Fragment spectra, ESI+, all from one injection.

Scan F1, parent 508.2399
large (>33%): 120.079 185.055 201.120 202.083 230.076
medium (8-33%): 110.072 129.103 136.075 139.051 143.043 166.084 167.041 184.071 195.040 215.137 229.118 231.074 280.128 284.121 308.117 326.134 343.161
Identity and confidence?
C23H34N5O8+; most likely C23H33N5O8 as [M+H]+. No structure assigned. Likely class: Polypeptides. Confidence 0.90. It comes off at 3.5 min.
Peak assignments: m/z 120.079 C8H10N+; m/z 136.075 C8H10NO+; m/z 166.084 C7H10N4O+•; m/z 185.055 C7H9N2O4+; m/z 215.137 C10H19N2O3+; m/z 229.118 C13H15N3O+•; m/z 230.076 C8H12N3O5+; m/z 231.074 C12H11N2O3+; m/z 280.128 C13H18N3O4+; m/z 284.121 C12H18N3O5+; m/z 308.117 C9H18N5O7+
Ranked candidates for C23H33N5O8 [M+H]+: 7% CC(C)CC(NC(=O)C(CC(=O)O)NC(=O)C(N)CC(N)=O)C(=O)NC(Cc1ccccc1)C(=O)O (in silico); 3% CCC(C)C(NC(=O)C(CC(=O)O)NC(=O)C(N)CC(N)=O)C(=O)NC(Cc1ccccc1)C(=O)O (in silico); 90% other

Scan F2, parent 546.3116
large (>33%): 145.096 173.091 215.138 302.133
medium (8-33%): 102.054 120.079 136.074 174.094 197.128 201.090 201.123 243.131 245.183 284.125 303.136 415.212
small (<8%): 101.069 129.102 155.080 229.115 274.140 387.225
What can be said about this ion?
Ion formula probably C24H44N5O9+. Confidence 0.65. It comes off at 3.5 min.
Peak assignments: m/z 102.054 C4H8NO2+; m/z 120.079 C8H10N+; m/z 129.102 C6H13N2O+; m/z 136.074 C8H10NO+; m/z 145.096 C6H13N2O2+; m/z 155.080 C7H11N2O2+; m/z 173.091 C7H13N2O3+; m/z 197.128 C10H17N2O2+; m/z 201.090 C13H13O2+; m/z 201.123 C9H17N2O3+; m/z 215.138 C10H19N2O3+; m/z 243.131 C11H19N2O4+; m/z 302.133 C12H20N3O6+; m/z 387.225 C22H31N2O4+

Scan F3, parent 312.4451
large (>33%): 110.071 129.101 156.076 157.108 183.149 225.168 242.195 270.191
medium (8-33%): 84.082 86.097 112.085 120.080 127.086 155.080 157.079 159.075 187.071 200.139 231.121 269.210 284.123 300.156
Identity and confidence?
By mass alone: 86.097 C5H12N+. Often a marker: 86.097 (leucine or isoleucine immonium); isomers are possible. It comes off at 3.5 min.

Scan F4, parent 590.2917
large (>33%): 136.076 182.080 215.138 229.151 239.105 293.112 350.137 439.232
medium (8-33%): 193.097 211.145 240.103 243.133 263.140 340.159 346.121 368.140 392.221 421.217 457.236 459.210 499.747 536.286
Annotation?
By mass alone: 136.076 C8H10NO+. Often a marker: 136.076 (tyrosine immonium); isomers are possible. It comes off at 3.5 min.

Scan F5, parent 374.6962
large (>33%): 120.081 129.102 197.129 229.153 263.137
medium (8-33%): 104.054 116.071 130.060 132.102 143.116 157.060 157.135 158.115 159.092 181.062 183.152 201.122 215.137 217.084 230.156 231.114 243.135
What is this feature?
By mass alone: 132.102 C6H14NO2+, 120.081 C8H10N+. Often a marker: 120.081 (phenylalanine immonium); isomers are possible. It comes off at 3.5 min.

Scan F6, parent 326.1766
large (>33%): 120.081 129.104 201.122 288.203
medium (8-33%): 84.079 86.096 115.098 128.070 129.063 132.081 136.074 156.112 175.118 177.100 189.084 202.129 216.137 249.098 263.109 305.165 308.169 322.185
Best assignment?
By mass alone: 120.081 C8H10N+, 86.096 C5H12N+, 84.079 C5H10N+. Often a marker: 120.081 (phenylalanine immonium), 86.096 (leucine or isoleucine immonium), 84.079 (lysine or pipecolate immonium); isomers are possible. It comes off at 3.4 min.

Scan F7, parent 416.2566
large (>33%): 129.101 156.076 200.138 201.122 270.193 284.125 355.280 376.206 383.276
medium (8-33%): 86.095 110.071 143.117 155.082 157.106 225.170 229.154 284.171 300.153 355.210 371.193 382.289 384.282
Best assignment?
By mass alone: 143.117 C7H15N2O+, 86.095 C5H12N+. Often a marker: 86.095 (leucine or isoleucine immonium); isomers are possible. It comes off at 3.5 min.

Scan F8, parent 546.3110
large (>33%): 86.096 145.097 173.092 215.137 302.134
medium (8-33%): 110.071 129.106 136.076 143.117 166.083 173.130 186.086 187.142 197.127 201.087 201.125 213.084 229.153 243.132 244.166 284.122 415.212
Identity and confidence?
By mass alone: 86.096 C5H12N+. Often a marker: 86.096 (leucine or isoleucine immonium); isomers are possible. It comes off at 3.4 min.

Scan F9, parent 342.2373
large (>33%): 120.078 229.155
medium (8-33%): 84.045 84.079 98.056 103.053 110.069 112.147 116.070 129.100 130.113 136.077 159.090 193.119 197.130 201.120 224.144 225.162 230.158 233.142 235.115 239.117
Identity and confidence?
Ion formula probably C17H32N3O4+. A better scan would help confirm this. It comes off at 3.4 min.

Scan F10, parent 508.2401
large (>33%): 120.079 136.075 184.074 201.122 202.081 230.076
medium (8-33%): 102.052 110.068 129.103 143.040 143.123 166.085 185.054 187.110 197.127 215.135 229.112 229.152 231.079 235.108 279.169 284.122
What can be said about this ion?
By mass alone: 136.075 C8H10NO+, 120.079 C8H10N+. Often a marker: 136.075 (tyrosine immonium), 120.079 (phenylalanine immonium); isomers are possible. It comes off at 3.5 min.

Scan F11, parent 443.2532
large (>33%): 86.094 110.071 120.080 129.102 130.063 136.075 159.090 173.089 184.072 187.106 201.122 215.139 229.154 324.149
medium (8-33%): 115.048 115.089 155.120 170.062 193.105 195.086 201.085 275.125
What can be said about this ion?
By mass alone: 159.090 C10H11N2+, 136.075 C8H10NO+, 129.102 C6H13N2O+, 120.080 C8H10N+. Often a marker: 159.090 (tryptophan immonium), 136.075 (tyrosine immonium), 120.080 (phenylalanine immonium); isomers are possible. It comes off at 3.3 min.

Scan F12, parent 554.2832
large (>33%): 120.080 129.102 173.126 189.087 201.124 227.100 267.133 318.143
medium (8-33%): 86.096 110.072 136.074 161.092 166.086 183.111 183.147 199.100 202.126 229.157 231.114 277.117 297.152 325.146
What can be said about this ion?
C25H40N5O9+; most likely C25H39N5O9 as [M+H]+. No structure assigned. Confidence 0.77. It comes off at 3.4 min.
Peak assignments: m/z 86.096 C5H12N+; m/z 120.080 C8H10N+; m/z 129.102 C6H13N2O+; m/z 136.074 C8H10NO+; m/z 166.086 C9H12NO2+; m/z 183.111 C9H15N2O2+; m/z 183.147 C10H19N2O+; m/z 201.124 C12H15N3+•; m/z 229.157 C16H21O+; m/z 231.114 C18H15+; m/z 267.133 C13H19N2O4+; m/z 277.117 C14H17N2O4+; m/z 318.143 C16H20N3O4+

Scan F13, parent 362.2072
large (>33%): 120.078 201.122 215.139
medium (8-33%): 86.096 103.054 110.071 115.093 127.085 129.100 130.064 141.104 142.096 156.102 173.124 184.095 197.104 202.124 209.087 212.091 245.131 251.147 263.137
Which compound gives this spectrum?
C19H28N3O4+; most likely C19H27N3O4 as [M+H]+. No structure assigned. Confidence 0.75. It comes off at 3.4 min.
Peak assignments: m/z 86.096 C5H12N+; m/z 103.054 C8H7+; m/z 110.071 C5H8N3+; m/z 127.085 C6H11N2O+; m/z 130.064 C9H8N+; m/z 142.096 C6H12N3O+; m/z 156.102 C8H14NO2+; m/z 184.095 C9H14NO3+; m/z 201.122 C9H17N2O3+; m/z 212.091 C10H14NO4+; m/z 215.139 C10H19N2O3+; m/z 263.137 C14H19N2O3+
Ranked candidates for C19H27N3O4 [M+H]+: 20% Phe-Pro-Val, CC(C)C(NC(=O)C1CCCN1C(=O)C(N)Cc1ccccc1)C(=O)O; 80% other

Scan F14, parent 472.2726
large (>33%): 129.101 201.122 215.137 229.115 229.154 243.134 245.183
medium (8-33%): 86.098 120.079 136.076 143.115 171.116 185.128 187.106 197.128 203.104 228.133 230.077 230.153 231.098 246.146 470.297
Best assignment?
By mass alone: 171.116 C13H15+, 120.079 C8H10N+. Often a marker: 120.079 (phenylalanine immonium); isomers are possible. It comes off at 3.4 min.

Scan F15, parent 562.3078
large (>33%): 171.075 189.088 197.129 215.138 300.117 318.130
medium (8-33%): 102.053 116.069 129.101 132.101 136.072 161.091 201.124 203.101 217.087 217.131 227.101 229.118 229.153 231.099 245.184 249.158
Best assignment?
Ion formula probably C24H44N5O10+. Confidence 0.72. It comes off at 3.5 min.
Peak assignments: m/z 116.069 C5H10NO2+; m/z 129.101 C6H13N2O+; m/z 132.101 C6H14NO2+; m/z 161.091 C6H13N2O3+; m/z 171.075 C7H11N2O3+; m/z 189.088 C10H11N3O+•; m/z 201.124 C12H15N3+•; m/z 203.101 C8H15N2O4+; m/z 215.138 C10H19N2O3+; m/z 217.087 C16H11N+•; m/z 217.131 C13H17N2O+; m/z 227.101 C10H15N2O4+; m/z 229.118 C10H17N2O4+; m/z 229.153 C11H21N2O3+; m/z 231.099 C14H15O3+; m/z 245.184 C12H25N2O3+; m/z 249.158 C14H21N2O2+; m/z 300.117 C12H18N3O6+; m/z 318.130 C14H22O8+•

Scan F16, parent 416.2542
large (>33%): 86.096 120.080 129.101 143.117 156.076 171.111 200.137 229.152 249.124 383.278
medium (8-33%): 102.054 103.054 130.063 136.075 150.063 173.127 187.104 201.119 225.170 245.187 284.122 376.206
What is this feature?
By mass alone: 143.117 C7H15N2O+, 130.063 C9H8N+, 120.080 C8H10N+, 103.054 C8H7+, 102.054 C4H8NO2+, 86.096 C5H12N+. Often a marker: 130.063 (indole methylene), 120.080 (phenylalanine immonium), 86.096 (leucine or isoleucine immonium); isomers are possible. It comes off at 3.4 min.

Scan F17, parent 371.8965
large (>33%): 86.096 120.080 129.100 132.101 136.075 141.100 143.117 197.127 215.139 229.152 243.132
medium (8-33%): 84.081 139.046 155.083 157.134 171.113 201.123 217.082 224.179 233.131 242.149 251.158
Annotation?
By mass alone: 143.117 C7H15N2O+, 136.075 C8H10NO+, 120.080 C8H10N+, 86.096 C5H12N+, 84.081 C5H10N+. Often a marker: 136.075 (tyrosine immonium), 120.080 (phenylalanine immonium), 86.096 (leucine or isoleucine immonium); isomers are possible. It comes off at 3.5 min.

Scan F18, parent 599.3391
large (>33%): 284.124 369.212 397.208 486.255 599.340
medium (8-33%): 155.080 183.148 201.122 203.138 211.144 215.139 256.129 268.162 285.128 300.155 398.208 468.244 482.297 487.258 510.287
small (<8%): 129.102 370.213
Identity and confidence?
C27H47N6O9+; most likely C27H46N6O9 as [M+H]+. No structure assigned. Confidence 0.80. It comes off at 3.4 min.
Peak assignments: m/z 129.102 C6H13N2O+; m/z 155.080 C7H11N2O2+; m/z 183.148 C10H19N2O+; m/z 201.122 C9H17N2O3+; m/z 203.138 C9H19N2O3+; m/z 211.144 C11H19N2O2+; m/z 215.139 C10H19N2O3+; m/z 397.208 C20H31NO7+•; m/z 510.287 C24H40N5O7+; m/z 599.340 precursor

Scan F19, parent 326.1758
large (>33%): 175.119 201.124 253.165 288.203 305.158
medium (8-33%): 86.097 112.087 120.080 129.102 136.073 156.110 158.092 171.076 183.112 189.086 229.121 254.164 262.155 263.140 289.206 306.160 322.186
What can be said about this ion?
By mass alone: 129.102 C6H13N2O+, 120.080 C8H10N+, 86.097 C5H12N+. Often a marker: 120.080 (phenylalanine immonium), 86.097 (leucine or isoleucine immonium); isomers are possible. It comes off at 3.5 min.

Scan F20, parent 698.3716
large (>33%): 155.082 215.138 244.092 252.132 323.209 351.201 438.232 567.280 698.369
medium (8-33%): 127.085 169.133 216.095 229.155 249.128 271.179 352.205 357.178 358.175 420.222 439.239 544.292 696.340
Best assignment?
Ion formula probably C31H52N7O11+. A better scan would help confirm this. Confidence 0.74. It comes off at 3.4 min.
Peak assignments: m/z 169.133 C9H17N2O+; m/z 215.138 C10H19N2O3+; m/z 229.155 C14H19N3+•; m/z 249.128 C7H17N6O4+; m/z 252.132 C12H18N3O3+; m/z 271.179 C17H23N2O+; m/z 323.209 C21H27N2O+; m/z 351.201 C17H27N4O4+; m/z 567.280 C30H39N4O7+; m/z 698.369 precursor

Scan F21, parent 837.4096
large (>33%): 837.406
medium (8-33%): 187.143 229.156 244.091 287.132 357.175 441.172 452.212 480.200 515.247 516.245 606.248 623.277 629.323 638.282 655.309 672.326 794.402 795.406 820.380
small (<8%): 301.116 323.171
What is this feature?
Neutral losses: NH3 to 820.380, HNCO to 794.402. It comes off at 3.4 min.

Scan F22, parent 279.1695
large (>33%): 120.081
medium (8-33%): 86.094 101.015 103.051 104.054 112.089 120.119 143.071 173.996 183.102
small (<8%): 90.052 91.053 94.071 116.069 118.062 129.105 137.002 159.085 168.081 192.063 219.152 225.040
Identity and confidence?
C15H23N2O3+; most likely C15H22N2O3 as [M+H]+. No structure assigned. Likely class: Carboxylic acids and derivatives. Confidence 0.84. It comes off at 3.5 min.
Peak assignments: m/z 91.053 C7H7+; m/z 116.069 C5H10NO2+; m/z 120.081 C8H10N+; m/z 168.081 C12H10N+; m/z 192.063 C10H10NO3+

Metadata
Sample origin: Homo sapiens
MS platform: maXis
Preparation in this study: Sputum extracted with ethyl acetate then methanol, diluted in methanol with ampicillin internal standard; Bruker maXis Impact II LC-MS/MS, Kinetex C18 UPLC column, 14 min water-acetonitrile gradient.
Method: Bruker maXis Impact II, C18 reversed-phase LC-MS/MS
Clinical group: cystic fibrosis
Material: sputum
Extract: ethyl acetate and methanol
Dataset: Longitudinal CF Sputum Samples
Keywords: Cystic Fibrosis
Accession: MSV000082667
